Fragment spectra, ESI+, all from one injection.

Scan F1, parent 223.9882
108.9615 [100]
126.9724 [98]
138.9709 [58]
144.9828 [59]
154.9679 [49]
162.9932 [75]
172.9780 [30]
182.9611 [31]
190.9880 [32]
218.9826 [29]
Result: Reads as inorganic or metal-containing ion. Estimated probability 0.80. Eluted at 13 s.

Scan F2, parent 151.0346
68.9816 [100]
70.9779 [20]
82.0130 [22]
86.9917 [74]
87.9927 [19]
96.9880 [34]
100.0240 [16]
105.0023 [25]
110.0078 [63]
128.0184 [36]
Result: Likely magnesium adduct ion: MgC5H7N2O2+. Estimated probability 0.53. Eluted at 13 s.

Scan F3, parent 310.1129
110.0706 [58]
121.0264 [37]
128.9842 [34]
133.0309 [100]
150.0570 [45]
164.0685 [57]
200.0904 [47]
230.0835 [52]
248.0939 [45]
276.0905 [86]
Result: The ion is C11H20NO9+. This scan alone may not settle the call. Some main peaks are unassigned, so the spectrum may be mixed. Eluted at 18 s.

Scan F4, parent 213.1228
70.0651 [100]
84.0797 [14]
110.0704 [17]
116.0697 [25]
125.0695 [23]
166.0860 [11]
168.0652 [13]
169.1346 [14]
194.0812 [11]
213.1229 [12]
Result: Likely formula C10H16N2O3 ([M+H]+, ion C10H17N2O3+). Class: Carboxylic acids and derivatives. Estimated probability 0.77. Eluted at 20 s.
Peak assignments: 70.0651 = C4H8N+; 84.0797 = C5H10N+; 116.0697 = C5H10NO2+ loss of C5H7NO; 125.0695 = C6H9N2O+ loss of C4H8O2; 166.0860 = C9H12NO2+ loss of CH5NO; 168.0652 = C8H10NO3+ loss of C2H7N; 213.1229 = C10H17N2O3+ precursor

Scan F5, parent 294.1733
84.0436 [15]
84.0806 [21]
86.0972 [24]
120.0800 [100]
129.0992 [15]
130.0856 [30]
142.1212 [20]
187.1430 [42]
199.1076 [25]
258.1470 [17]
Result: Fragments with one fitting formula: 120.0800 C8H10N+, 86.0972 C5H12N+, 84.0806 C5H10N+, 84.0436 C4H6NO+. Commonly read as 120.0800 (phenylalanine immonium), 86.0972 (leucine or isoleucine immonium), 84.0806 (lysine or pipecolate immonium), though other structures fit. No formula scored well. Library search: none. Eluted at 34 s.

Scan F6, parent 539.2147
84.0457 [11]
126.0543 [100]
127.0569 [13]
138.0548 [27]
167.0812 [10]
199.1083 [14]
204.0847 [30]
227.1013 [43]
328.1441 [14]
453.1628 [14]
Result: Fragments with one fitting formula: 138.0548 C7H8NO2+. No formula scored well. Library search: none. Eluted at 60 s.

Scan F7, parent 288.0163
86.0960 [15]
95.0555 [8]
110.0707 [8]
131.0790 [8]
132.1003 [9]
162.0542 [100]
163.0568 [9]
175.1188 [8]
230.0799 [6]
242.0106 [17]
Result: Precursor loses CH2O2 to 242.0106. Tentative formulas, best first: C10H10NO7S+ 0.52. If right, neutral C10H9NO7S, [M+H]+. Assuming C10H10NO7S+: fragment formulas: 242.0106 C9H8NO5S+, 162.0542 C9H8NO2+. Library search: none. Eluted at 60 s.

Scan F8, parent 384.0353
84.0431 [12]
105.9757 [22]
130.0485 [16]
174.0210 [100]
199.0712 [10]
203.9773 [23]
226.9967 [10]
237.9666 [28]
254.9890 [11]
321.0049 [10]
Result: Tentative composition C11H18N3O6S3+. Estimated probability 0.69. Eluted at 71 s.
Ranked candidates for C11H19N3O7S3 [M+H-H2O]+: NC(CCC(=O)NC(CSSSCC(N)C(=O)O)C(=O)O)C(=O)O (in silico): 9%; NC(CSSSCC(N)C(=O)NC(CCC(=O)O)C(=O)O)C(=O)O (in silico): 8%; other: 83%
Peak assignments: 84.0431 = C4H6NO+; 105.9757 = CNO5+; 130.0485 = C5H8NO3+; 174.0210 = C6H8NO3S+; 199.0712 = C8H11N2O4+; 203.9773 = C6H6NO3S2+; 226.9967 = C5H11N2O2S3+; 237.9666 = C6H8NO3S3+; 254.9890 = C9H7N2O3S2+

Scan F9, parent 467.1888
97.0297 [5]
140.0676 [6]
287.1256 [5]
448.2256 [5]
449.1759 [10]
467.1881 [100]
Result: Tentative composition C21H32NaO10+. Eluted at 118 s.

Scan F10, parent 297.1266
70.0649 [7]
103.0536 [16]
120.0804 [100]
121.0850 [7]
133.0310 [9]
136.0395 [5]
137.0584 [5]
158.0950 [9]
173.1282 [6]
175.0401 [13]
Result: [M+H]+ of C14H20N2O3S; a weak lead is H-Phe-Met-OH, CSCCC(NC(=O)C(N)Cc1ccccc1)C(=O)O or something close to it. Class: Carboxylic acids and derivatives. Estimated probability 0.64. Eluted at 143 s.
Ranked candidates for C14H20N2O3S [M+H]+: H-Phe-Met-OH, CSCCC(NC(=O)C(N)Cc1ccccc1)C(=O)O: 64%; other: 36%
Peak assignments: 70.0649 = C4H8N+; 103.0536 = C8H7+; 120.0804 = C8H10N+; 133.0310 = C5H9O2S+; 136.0395 = C7H6NO2+; 137.0584 = C8H9O2+; 158.0950 = C11H12N+; 173.1282 = C8H17N2O2+

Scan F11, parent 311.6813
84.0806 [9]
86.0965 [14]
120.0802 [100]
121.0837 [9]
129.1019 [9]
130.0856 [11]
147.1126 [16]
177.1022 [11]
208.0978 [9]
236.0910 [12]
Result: Fragments with one fitting formula: 86.0965 C5H12N+, 84.0806 C5H10N+. No formula scored well. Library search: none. Eluted at 156 s.

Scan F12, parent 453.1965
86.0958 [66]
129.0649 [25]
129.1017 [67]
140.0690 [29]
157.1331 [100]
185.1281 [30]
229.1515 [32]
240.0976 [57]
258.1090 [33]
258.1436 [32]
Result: Fragments with one fitting formula: 129.0649 C5H9N2O2+, 86.0958 C5H12N+. Commonly read as 86.0958 (leucine or isoleucine immonium), though other structures fit. No formula scored well. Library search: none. Eluted at 163 s.

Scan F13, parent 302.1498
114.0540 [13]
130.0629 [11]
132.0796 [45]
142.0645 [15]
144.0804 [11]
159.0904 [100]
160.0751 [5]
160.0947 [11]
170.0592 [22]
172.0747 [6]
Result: [M+H]+ of C16H19N3O3; probably trp-pro, NC(Cc1c[nH]c2ccccc12)C(=O)N1CCCC1C(=O)O or a near isomer. Class: Carboxylic acids and derivatives. Estimated probability 0.83. Eluted at 167 s.
Ranked candidates for C16H19N3O3 [M+H]+: trp-pro, NC(Cc1c[nH]c2ccccc12)C(=O)N1CCCC1C(=O)O: 83%; other: 17%
Peak assignments: 114.0540 = C5H8NO2+; 132.0796 = C9H10N+; 142.0645 = C10H8N+; 144.0804 = C10H10N+; 159.0904 = C10H11N2+; 160.0751 = C10H10NO+; 170.0592 = C11H8NO+; 172.0747 = C11H10NO+

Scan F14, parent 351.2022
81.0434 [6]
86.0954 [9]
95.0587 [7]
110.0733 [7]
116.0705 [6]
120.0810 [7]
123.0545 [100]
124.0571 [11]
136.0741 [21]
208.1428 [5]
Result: Tentative composition C17H27N4O4+. Estimated probability 0.56. Eluted at 168 s.
Peak assignments: 81.0434 = C4H5N2+; 86.0954 = C5H12N+; 116.0705 = C5H10NO2+; 120.0810 = C8H10N+; 123.0545 = C6H7N2O+; 208.1428 = C11H18N3O+

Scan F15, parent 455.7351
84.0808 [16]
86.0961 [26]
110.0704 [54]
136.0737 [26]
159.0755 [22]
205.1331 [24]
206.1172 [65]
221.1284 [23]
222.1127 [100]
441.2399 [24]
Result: Fragments with one fitting formula: 159.0755 C6H11N2O3+, 110.0704 C5H8N3+, 86.0961 C5H12N+, 84.0808 C5H10N+. Commonly read as 110.0704 (histidine immonium), 86.0961 (leucine or isoleucine immonium), 84.0808 (lysine or pipecolate immonium), though other structures fit. No formula scored well. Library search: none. Eluted at 174 s.

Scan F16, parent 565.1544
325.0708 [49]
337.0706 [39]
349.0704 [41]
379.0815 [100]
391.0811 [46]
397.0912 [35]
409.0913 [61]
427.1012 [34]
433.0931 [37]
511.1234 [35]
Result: The ion is C26H29O14+. Class: Flavonoids. Estimated probability 1.00. Eluted at 179 s.
Peak assignments: 325.0708 = C18H13O6+; 337.0706 = C19H13O6+; 397.0912 = C21H17O8+; 427.1012 = C22H19O9+; 433.0931 = C17H21O13+; 511.1234 = C26H23O11+ loss of 3 H2O

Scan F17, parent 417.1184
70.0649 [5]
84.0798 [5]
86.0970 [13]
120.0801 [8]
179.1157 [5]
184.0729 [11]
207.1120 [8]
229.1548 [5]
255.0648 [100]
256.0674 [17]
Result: Precursor loses C6H10O5 to 255.0648. Fragments with one fitting formula: 120.0801 C8H10N+, 86.0970 C5H12N+, 84.0798 C5H10N+. No formula scored well. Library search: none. Eluted at 182 s.

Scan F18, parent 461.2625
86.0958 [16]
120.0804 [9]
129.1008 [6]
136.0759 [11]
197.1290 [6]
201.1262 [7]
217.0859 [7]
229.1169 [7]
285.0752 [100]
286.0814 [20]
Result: Fragments with one fitting formula: 136.0759 C8H10NO+, 120.0804 C8H10N+, 86.0958 C5H12N+. Commonly read as 86.0958 (leucine or isoleucine immonium), though other structures fit. No formula scored well. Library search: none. Eluted at 184 s.

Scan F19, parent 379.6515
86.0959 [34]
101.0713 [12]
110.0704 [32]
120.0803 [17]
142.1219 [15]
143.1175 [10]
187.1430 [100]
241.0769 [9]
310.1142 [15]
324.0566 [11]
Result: Fragments with one fitting formula: 120.0803 C8H10N+, 110.0704 C5H8N3+, 101.0713 C4H9N2O+, 86.0959 C5H12N+. Commonly read as 120.0803 (phenylalanine immonium), 110.0704 (histidine immonium), 86.0959 (leucine or isoleucine immonium), though other structures fit. No formula scored well. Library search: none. Eluted at 187 s.

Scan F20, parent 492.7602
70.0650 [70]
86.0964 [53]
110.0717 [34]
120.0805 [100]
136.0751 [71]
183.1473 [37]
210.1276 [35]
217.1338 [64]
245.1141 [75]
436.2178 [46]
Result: Fragments with one fitting formula: 120.0805 C8H10N+, 86.0964 C5H12N+, 70.0650 C4H8N+. Commonly read as 120.0805 (phenylalanine immonium), 86.0964 (leucine or isoleucine immonium), 70.0650 (proline immonium), though other structures fit. No formula scored well. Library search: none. Eluted at 188 s.

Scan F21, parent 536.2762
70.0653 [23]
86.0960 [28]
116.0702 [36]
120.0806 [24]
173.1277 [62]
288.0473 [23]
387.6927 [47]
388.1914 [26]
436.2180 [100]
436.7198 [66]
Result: Fragments with one fitting formula: 120.0806 C8H10N+, 116.0702 C5H10NO2+, 86.0960 C5H12N+, 70.0653 C4H8N+. Commonly read as 120.0806 (phenylalanine immonium), 86.0960 (leucine or isoleucine immonium), 70.0653 (proline immonium), though other structures fit. No formula scored well. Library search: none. Eluted at 191 s.

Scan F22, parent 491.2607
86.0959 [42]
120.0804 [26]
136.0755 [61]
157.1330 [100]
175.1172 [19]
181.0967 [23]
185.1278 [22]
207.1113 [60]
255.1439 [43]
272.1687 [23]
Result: Fragments with one fitting formula: 136.0755 C8H10NO+, 120.0804 C8H10N+, 86.0959 C5H12N+. Commonly read as 136.0755 (tyrosine immonium), 120.0804 (phenylalanine immonium), 86.0959 (leucine or isoleucine immonium), though other structures fit. No formula scored well. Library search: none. Eluted at 192 s.

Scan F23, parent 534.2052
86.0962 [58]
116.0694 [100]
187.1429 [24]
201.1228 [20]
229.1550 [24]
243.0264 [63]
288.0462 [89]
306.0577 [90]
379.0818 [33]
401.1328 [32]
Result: Fragments with one fitting formula: 116.0694 C5H10NO2+, 86.0962 C5H12N+. Commonly read as 86.0962 (leucine or isoleucine immonium), though other structures fit. No formula scored well. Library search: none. Eluted at 194 s.

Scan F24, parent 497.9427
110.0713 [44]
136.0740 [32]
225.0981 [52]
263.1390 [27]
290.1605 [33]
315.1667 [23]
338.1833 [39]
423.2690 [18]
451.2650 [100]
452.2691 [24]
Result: No formula scored well. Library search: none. Eluted at 197 s.

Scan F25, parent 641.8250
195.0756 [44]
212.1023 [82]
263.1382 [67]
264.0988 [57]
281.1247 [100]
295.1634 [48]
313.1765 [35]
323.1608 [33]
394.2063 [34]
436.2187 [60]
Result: No formula scored well. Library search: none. Eluted at 198 s.

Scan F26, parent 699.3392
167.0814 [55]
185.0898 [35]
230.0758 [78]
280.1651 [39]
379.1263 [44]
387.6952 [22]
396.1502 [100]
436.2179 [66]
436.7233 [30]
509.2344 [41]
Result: No formula scored well. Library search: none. Eluted at 200 s.

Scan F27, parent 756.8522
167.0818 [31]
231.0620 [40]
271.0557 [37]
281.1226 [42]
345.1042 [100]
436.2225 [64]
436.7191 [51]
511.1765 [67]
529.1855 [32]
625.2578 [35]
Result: No formula scored well. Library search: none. Eluted at 202 s.

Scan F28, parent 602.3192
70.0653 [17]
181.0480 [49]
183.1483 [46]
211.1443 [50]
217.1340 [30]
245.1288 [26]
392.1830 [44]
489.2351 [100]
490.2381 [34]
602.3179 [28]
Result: Likely formula C30H43N5O8 ([M+H]+, ion C30H44N5O8+). Class: Polypeptides. Estimated probability 0.88. Eluted at 202 s.
Ranked candidates for C30H43N5O8 [M+H]+: CCC(C)C(N)C(=O)N1CCCC1C(=O)N1CCCC1C(=O)NC(Cc1ccccc1)C(=O)NC(CCC(=O)O)C(=O)O (in silico): 8%; CC(C)CC(N)C(=O)N1CCCC1C(=O)N1CCCC1C(=O)NC(Cc1ccccc1)C(=O)NC(CCC(=O)O)C(=O)O (in silico): 5%; other: 87%
Peak assignments: 70.0653 = C4H8N+; 181.0480 = C9H9O4+; 183.1483 = C10H19N2O+; 211.1443 = C11H19N2O2+; 217.1340 = C13H17N2O+; 245.1288 = C14H17N2O2+; 392.1830 = C24H26NO4+; 602.3179 = C30H44N5O8+ precursor

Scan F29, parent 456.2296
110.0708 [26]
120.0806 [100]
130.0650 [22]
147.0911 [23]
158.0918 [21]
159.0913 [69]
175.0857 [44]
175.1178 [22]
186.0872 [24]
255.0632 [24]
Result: Fragments with one fitting formula: 147.0911 C9H11N2+, 130.0650 C9H8N+, 120.0806 C8H10N+. Commonly read as 130.0650 (indole methylene), 120.0806 (phenylalanine immonium), though other structures fit. No formula scored well. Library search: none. Eluted at 208 s.

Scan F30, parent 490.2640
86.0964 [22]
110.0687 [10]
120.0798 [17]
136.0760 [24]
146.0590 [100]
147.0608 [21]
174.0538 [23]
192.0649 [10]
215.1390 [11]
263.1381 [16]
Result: Fragments with one fitting formula: 136.0760 C8H10NO+, 120.0798 C8H10N+, 86.0964 C5H12N+. Commonly read as 136.0760 (tyrosine immonium), 120.0798 (phenylalanine immonium), 86.0964 (leucine or isoleucine immonium), though other structures fit. No formula scored well. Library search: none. Eluted at 212 s.

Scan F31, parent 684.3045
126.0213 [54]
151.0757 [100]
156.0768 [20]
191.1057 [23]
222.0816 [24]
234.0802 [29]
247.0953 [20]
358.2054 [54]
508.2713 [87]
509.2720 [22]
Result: Tentative composition C33H50NO12S+. Estimated probability 0.58. Eluted at 300 s.
Ranked candidates for C33H49NO12S [M+H]+: CC(=CCCC1(C)CCc2cc(OC3OC(C(=O)O)C(O)C(O)C3O)c(C)c(C)c2O1)CCC=C(C)CCC(=O)NCCS(=O)(=O)O (in silico): 14%; other: 86%
Peak assignments: 126.0213 = C2H8NO3S+; 151.0757 = C9H11O2+; 191.1057 = C12H15O2+; 247.0953 = C14H15O4+; 508.2713 = C27H42NO6S+

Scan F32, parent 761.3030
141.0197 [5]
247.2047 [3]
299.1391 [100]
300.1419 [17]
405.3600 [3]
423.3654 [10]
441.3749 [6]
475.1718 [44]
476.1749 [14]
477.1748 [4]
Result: Tentative composition C39H45N4O12+. Estimated probability 0.69. Eluted at 327 s.
Ranked candidates for C39H44N4O12 [M+H]+: Bilirubin glucuronide, C=CC1=C(C)C(=Cc2[nH]c(Cc3[nH]c(C=C4NC(=O)C(C)=C4C=C)c(C)c3CCC(=O)O)c(CCC(=O)OC3OC(C(=O)O)C(O)C(O)C3O)c2C)NC1=O: 30%; mono(glucosyluronic acid)bilirubin, C=CC1=C(C)C(=Cc2[nH]c(Cc3[nH]c(C=C4NC(=O)C(C)=C4C=C)c(C)c3CCC(=O)OC3OC(C(=O)O)C(O)C(O)C3O)c(CCC(=O)O)c2C)NC1=O: 12%; C=CC1=C(C)C(=Cc2[nH]c(Cc3[nH]c(C=C4NC(=O)C(C)=C4C=C)c(C)c3CCC(=O)O)c(CCC(=O)OC3C(O)OC(C(=O)O)C(O)C3O)c2C)NC1=O: 8%; other: 50%
Peak assignments: 299.1391 = C17H19N2O3+

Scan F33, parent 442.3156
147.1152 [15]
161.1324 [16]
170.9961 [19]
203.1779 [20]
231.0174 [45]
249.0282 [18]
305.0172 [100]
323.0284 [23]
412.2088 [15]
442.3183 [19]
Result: Fragments with one fitting formula: 161.1324 C12H17+. No formula scored well. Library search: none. Eluted at 327 s.

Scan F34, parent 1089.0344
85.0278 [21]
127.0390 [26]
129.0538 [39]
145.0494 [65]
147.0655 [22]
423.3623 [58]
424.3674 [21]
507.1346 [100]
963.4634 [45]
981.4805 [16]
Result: Fragments with one fitting formula: 127.0390 C6H7O3+, 85.0278 C4H5O2+. No formula scored well. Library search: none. Eluted at 336 s.

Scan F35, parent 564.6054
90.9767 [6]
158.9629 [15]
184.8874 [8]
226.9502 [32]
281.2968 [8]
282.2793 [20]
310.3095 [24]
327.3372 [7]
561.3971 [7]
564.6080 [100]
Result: Tentative composition C38H78NO+. Eluted at 593 s.

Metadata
Source: Mus musculus
Mass spectrometer: maXis
This injection: health: unhealthy (Salmonella infected); extract: 50% methanol; material: feces; time: day 15; sex: female; treatment: Salmonella infection; method: C18 reverse phase, positive ESI, Bruker maXis Impact
Study: SEED - Mouse Fecal Samples
